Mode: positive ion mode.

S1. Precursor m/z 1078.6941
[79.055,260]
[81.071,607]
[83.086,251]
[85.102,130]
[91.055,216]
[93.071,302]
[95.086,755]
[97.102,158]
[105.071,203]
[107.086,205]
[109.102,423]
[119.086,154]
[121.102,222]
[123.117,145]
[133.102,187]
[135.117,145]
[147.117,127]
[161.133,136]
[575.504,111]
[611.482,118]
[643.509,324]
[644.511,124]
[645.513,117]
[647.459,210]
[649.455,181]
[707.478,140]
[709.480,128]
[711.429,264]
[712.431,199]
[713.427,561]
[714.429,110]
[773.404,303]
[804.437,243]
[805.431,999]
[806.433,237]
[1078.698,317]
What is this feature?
Fragments with one fitting formula: 161.133 C12H17+, 147.117 C11H15+, 135.117 C10H15+, 133.102 C10H13+, 123.117 C9H15+, 121.102 C9H13+, 119.086 C9H11+, 109.102 C8H13+, 107.086 C8H11+, 105.071 C8H9+, 97.102 C7H13+, 95.086 C7H11+, 93.071 C7H9+, 91.055 C7H7+, 85.102 C6H13+, 83.086 C6H11+, 81.071 C6H9+, 79.055 C6H7+. Possible markers: 91.055 (benzyl or tropylium). RT 15.3 min.

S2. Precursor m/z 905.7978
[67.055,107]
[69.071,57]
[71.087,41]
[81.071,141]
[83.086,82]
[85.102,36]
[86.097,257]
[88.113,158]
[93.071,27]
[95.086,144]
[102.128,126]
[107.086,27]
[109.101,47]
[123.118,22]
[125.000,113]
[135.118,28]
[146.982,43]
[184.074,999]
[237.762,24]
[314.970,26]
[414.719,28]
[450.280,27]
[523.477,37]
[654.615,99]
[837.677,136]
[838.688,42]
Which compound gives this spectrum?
Fragments with one fitting formula: 102.128 C6H16N+, 95.086 C7H11+, 88.113 C5H14N+, 86.097 C5H12N+, 83.086 C6H11+, 81.071 C6H9+, 69.071 C5H9+, 67.055 C5H7+. RT 15.3 min.

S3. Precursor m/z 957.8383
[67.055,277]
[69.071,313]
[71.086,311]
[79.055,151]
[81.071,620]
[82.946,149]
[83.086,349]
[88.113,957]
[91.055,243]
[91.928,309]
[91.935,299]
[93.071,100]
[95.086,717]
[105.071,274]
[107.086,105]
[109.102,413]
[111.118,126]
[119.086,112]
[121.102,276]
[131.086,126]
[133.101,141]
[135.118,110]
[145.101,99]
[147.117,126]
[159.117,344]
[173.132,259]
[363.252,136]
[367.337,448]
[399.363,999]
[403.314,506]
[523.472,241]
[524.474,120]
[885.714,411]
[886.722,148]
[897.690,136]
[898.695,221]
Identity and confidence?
Fragments with one fitting formula: 147.117 C11H15+, 145.101 C11H13+, 135.118 C10H15+, 133.101 C10H13+, 131.086 C10H11+, 121.102 C9H13+, 119.086 C9H11+, 111.118 C8H15+, 109.102 C8H13+, 107.086 C8H11+, 105.071 C8H9+, 95.086 C7H11+, 93.071 C7H9+, 91.055 C7H7+, 88.113 C5H14N+, 83.086 C6H11+, 81.071 C6H9+, 79.055 C6H7+, 71.086 C5H11+, 69.071 C5H9+, 67.055 C5H7+. Possible markers: 91.055 (benzyl or tropylium). RT 15.3 min.

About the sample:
Sample origin: Homo sapiens
MS platform: Q-Exactive
Preparation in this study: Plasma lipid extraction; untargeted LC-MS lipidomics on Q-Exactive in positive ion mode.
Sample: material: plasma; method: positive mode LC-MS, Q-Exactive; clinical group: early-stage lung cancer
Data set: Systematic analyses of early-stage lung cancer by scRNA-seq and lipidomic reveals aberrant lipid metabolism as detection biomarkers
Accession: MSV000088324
